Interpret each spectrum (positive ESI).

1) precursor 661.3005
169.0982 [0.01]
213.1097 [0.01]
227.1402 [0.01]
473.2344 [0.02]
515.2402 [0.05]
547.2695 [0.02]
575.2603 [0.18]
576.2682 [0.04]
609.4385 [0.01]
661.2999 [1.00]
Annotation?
Losses from the precursor: C6H10O4 to 515.2402. Eluted at 13.0 min.

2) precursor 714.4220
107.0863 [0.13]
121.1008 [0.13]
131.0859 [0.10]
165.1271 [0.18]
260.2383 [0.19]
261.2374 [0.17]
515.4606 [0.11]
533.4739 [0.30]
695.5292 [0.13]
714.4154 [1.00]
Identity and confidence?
Unassigned. Eluted at 13.6 min.

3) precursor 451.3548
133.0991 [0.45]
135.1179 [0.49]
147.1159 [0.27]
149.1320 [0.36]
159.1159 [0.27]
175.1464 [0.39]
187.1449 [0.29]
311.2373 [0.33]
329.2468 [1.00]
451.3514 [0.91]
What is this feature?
Fragments with one fitting formula: 159.1159 C12H15+, 149.1320 C11H17+, 147.1159 C11H15+. Eluted at 13.3 min.

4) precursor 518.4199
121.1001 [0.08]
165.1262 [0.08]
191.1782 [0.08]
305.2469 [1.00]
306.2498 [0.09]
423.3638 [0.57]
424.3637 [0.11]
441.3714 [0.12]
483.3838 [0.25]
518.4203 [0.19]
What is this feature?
Ion C32H56NO4+, likely [M+NH4]+ of C32H52O4; structure open. Estimated probability 0.78. Eluted at 13.5 min.
Fragment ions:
- 165.1262 C11H17O+
- 191.1782 C14H23+
- 305.2469 C20H33O2+
- 441.3714 C30H49O2+
- 518.4203 precursor

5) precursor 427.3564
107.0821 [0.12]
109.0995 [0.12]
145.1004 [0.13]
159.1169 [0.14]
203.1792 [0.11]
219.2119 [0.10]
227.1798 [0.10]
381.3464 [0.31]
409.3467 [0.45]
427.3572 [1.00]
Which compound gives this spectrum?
Fragments with one fitting formula: 145.1004 C11H13+. Eluted at 13.0 min.

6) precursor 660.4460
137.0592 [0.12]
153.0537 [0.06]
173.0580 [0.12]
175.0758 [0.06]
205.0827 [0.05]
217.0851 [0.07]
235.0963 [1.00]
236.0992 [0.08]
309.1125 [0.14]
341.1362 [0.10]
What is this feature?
Ion C38H62NO8+, likely [M+NH4]+ of C38H58O8; structure open. Eluted at 13.4 min.

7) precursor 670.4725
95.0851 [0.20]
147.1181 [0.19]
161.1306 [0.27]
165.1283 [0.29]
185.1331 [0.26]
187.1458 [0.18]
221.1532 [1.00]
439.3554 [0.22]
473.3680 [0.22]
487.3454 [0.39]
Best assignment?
Fragments with one fitting formula: 95.0851 C7H11+. Eluted at 13.6 min.

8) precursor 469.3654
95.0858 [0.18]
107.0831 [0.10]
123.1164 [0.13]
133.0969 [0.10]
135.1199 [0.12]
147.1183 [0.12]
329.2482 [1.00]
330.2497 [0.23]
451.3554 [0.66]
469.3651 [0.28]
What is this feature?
Fragments with one fitting formula: 123.1164 C9H15+. Eluted at 13.0 min.

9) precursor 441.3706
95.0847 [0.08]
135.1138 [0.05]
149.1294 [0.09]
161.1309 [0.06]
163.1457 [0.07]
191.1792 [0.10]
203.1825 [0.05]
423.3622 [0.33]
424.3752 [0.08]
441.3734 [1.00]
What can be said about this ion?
Fragments with one fitting formula: 95.0847 C7H11+. Eluted at 13.6 min.

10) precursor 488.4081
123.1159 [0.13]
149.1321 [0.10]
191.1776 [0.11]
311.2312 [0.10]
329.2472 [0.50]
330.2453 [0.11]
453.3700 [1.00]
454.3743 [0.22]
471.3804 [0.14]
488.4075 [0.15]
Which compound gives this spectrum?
Best ion formula, uncertain: C31H54NO3+. Estimated probability 0.81. Eluted at 13.6 min.
Fragment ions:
- 123.1159 C9H15+
- 149.1321 C11H17+
- 191.1776 C14H23+
- 453.3700 C31H49O2+
- 471.3804 C31H51O3+
- 488.4075 precursor

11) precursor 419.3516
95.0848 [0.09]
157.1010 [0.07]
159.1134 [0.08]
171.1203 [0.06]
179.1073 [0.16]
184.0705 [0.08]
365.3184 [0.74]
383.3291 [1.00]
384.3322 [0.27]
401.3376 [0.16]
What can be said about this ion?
Losses from the precursor: 2 H2O to 383.3291, 3 H2O to 365.3184. Ranked ion formulas (unconfirmed): C27H47O3+ (44% of fragment height). Assuming C27H47O3+: fragment formulas: 401.3376 C27H45O2+, 383.3291 C27H43O+, 365.3184 C27H41+, 157.1010 C12H13+, 95.0848 C7H11+. Eluted at 13.7 min.

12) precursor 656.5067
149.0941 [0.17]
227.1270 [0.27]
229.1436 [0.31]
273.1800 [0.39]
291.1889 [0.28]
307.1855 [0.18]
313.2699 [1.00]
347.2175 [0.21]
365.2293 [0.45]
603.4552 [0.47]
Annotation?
Composition C37H70NO8+; not identified further. Some main peaks are unassigned, so the spectrum may be mixed. Eluted at 13.2 min.

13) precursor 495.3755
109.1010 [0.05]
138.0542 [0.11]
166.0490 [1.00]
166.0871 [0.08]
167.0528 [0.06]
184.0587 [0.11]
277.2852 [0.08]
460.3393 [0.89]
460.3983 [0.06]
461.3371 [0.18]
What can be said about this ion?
Fragments with one fitting formula: 138.0542 C7H8NO2+, 109.1010 C8H13+. Eluted at 13.0 min.

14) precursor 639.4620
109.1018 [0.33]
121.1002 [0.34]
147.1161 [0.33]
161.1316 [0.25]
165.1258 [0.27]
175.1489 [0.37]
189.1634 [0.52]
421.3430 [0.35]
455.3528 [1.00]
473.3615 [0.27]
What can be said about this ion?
Composition C40H63O6+; not identified further. This ion alone may not settle the call. Estimated probability 0.90. Eluted at 13.5 min.
Fragment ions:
- 147.1161 C11H15+
- 165.1258 C11H17O+
- 189.1634 C14H21+
- 421.3430 C30H45O+
- 473.3615 C30H49O4+

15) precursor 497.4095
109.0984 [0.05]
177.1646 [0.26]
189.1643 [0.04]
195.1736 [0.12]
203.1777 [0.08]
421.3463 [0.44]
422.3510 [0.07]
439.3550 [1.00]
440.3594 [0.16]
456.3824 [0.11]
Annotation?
Best ion formula, uncertain: C32H53N2O2+. This ion alone may not settle the call. Estimated probability 0.89. Eluted at 13.4 min.
Fragment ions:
- 195.1736 C13H23O+
- 203.1777 C15H23+
- 439.3550 C30H47O2+
- 456.3824 C30H50NO2+

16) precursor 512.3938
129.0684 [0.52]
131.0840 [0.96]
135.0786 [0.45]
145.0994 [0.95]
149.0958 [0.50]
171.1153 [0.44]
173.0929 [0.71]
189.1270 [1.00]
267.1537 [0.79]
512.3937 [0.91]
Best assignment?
Best ion formula, uncertain: C29H54NO6+. Eluted at 13.2 min.

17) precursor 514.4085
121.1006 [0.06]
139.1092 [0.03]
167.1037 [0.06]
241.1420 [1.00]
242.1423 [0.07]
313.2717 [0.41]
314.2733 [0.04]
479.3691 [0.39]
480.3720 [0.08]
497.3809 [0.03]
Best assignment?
Best ion formula, uncertain: C29H56NO6+. Eluted at 13.9 min.
Fragment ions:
- 241.1420 C13H21O4+
- 313.2717 C19H37O3+
- 479.3691 C29H51O5+

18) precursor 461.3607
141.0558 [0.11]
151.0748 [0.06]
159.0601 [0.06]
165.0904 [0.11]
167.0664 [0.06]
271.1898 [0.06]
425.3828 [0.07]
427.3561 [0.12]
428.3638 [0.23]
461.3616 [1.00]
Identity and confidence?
Best ion formula, uncertain: C29H49O4+. Eluted at 13.6 min.

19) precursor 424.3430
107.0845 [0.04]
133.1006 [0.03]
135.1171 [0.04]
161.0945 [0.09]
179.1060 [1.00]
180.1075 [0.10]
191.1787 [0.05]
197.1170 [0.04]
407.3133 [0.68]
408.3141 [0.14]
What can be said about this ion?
Ion C25H46NO4+, likely [M+NH4]+ of C25H42O4; structure open. Estimated probability 0.85. Eluted at 13.8 min.
Fragment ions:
- 161.0945 C11H13O+
- 179.1060 C11H15O2+
- 191.1787 C14H23+
- 407.3133 C25H43O4+

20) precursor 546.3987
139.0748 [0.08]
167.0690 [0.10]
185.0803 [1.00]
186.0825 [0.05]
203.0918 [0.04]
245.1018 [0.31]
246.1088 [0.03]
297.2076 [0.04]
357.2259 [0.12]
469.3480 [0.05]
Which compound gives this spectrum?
Ion C29H56NO8+, likely [M+NH4]+ of C29H52O8; structure open. Estimated probability 0.71. Eluted at 13.5 min.
Fragment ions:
- 139.0748 C8H11O2+
- 167.0690 C9H11O3+
- 185.0803 C9H13O4+
- 357.2259 C19H33O6+
- 469.3480 C27H49O6+

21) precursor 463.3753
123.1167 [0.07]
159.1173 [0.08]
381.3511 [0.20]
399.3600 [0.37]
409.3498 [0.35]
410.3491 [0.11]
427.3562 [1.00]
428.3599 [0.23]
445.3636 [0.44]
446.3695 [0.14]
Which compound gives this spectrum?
Losses from the precursor: H2O to 445.3636. Ranked ion formulas (unconfirmed): C29H51O4+ (42% of fragment height). Assuming C29H51O4+: main product ions: 445.3636 C29H49O3+, 427.3562 C29H47O2+, 399.3600 C28H47O+, 123.1167 C9H15+. Eluted at 12.9 min.

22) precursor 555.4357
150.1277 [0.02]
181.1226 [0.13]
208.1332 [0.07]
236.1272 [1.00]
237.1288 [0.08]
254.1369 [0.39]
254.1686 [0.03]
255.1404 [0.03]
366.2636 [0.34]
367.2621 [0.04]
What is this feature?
Best ion formula, uncertain: C31H59N2O6+. This ion alone may not settle the call. Estimated probability 0.54. Eluted at 14.0 min.
Fragment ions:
- 236.1272 C13H18NO3+
- 254.1369 C13H20NO4+

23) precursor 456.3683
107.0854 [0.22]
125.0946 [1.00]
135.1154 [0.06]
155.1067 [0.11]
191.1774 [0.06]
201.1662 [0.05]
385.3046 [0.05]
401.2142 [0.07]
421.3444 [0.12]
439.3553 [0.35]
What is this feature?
Best ion formula, uncertain: C26H50NO5+. Estimated probability 0.57. Eluted at 13.1 min.
Fragment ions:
- 107.0854 C8H11+
- 125.0946 C8H13O+
- 135.1154 C10H15+
- 191.1774 C14H23+

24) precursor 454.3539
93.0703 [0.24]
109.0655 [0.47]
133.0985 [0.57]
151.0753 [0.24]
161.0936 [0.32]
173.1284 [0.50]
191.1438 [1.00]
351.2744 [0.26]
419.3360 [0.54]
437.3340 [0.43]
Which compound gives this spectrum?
No confident match or formula. Eluted at 13.0 min.

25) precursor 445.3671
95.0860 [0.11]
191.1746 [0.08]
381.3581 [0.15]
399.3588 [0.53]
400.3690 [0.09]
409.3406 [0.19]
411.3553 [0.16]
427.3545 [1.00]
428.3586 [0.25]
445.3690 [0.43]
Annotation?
Ion C29H49O3+, likely [M+H]+ of C29H48O3; structure open. Estimated probability 0.77. Eluted at 13.0 min.
Structure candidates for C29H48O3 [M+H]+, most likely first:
- 4alpha-carboxy-4beta-methyl-5alpha-cholest-8-en-3beta-ol, CC(C)CCCC(C)C1CCC2C3=C(CCC21C)C1(C)CCC(O)C(C)(C(=O)O)C1CC3 (0.13)
- not listed (0.87)
Fragment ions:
- 399.3588 C28H47O+
- 427.3545 C29H47O2+
- 445.3690 precursor

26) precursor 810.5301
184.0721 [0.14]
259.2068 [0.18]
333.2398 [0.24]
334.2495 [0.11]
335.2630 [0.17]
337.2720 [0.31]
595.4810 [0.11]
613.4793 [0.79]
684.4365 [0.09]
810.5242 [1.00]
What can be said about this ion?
Not annotated. Eluted at 13.5 min.

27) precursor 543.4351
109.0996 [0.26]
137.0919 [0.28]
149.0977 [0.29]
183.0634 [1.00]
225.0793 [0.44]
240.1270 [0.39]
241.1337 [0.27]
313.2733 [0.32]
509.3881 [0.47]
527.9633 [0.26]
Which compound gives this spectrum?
Composition C30H59N2O6+; not identified further. This ion alone may not settle the call. Eluted at 14.0 min.

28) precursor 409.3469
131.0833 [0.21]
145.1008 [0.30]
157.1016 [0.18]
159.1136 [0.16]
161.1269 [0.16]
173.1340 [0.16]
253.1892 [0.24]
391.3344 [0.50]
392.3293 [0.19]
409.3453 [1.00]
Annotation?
Losses from the precursor: H2O to 391.3344. Fragments with one fitting formula: 145.1008 C11H13+. Eluted at 14.0 min.

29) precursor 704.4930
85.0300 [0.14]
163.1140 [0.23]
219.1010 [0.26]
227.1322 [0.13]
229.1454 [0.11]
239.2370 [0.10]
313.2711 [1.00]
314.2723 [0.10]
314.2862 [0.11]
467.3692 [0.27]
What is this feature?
Best ion formula, uncertain: C37H70NO11+. This scan alone may not settle the call. Estimated probability 0.76. Eluted at 13.8 min.
Fragment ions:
- 219.1010 C13H15O3+
- 229.1454 C15H19NO+•
- 313.2711 C19H37O3+
- 467.3692 C28H51O5+

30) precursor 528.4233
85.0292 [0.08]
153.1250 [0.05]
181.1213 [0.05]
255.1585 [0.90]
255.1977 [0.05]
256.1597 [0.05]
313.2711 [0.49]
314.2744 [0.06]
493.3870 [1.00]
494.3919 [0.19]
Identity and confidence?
Best ion formula, uncertain: C30H58NO6+. Eluted at 14.1 min.
Fragment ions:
- 181.1213 C11H17O2+
- 255.1585 C14H23O4+
- 313.2711 C19H37O3+
- 493.3870 C30H53O5+

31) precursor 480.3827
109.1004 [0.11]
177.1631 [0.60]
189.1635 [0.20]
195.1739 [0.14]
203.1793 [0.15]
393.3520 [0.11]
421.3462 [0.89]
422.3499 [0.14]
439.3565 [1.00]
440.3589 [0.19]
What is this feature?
Best ion formula, uncertain: C32H50NO2+. Eluted at 13.4 min.

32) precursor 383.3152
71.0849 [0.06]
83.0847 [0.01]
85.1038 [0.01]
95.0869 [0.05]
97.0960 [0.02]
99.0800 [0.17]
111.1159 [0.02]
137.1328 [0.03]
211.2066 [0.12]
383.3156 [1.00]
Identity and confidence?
Fragments with one fitting formula: 111.1159 C8H15+, 99.0800 C6H11O+, 83.0847 C6H11+, 71.0849 C5H11+. Eluted at 13.4 min.

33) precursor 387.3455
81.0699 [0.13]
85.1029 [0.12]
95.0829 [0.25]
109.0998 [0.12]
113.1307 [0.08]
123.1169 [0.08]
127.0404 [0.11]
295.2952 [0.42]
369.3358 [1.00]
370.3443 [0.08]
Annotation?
Best ion formula, uncertain: C23H47O4+. This ion alone may not settle the call. Eluted at 14.1 min.

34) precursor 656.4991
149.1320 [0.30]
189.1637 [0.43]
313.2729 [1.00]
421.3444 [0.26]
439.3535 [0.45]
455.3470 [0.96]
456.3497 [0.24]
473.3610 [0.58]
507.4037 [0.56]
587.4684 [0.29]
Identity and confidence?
Fragments with one fitting formula: 149.1320 C11H17+. Eluted at 14.0 min.

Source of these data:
Organism: Euphorbia acanthothamnos
Instrument: maXis
Setting: botanical garden greenhouse
Extract: ethyl acetate then acetonitrile
Material: whole plant, pooled specimens
Method: LC-MS/MS reverse phase C18, ESI positive, qTOF maXis II
Study: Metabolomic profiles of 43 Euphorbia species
Tags: Euphorbia, LC-MS
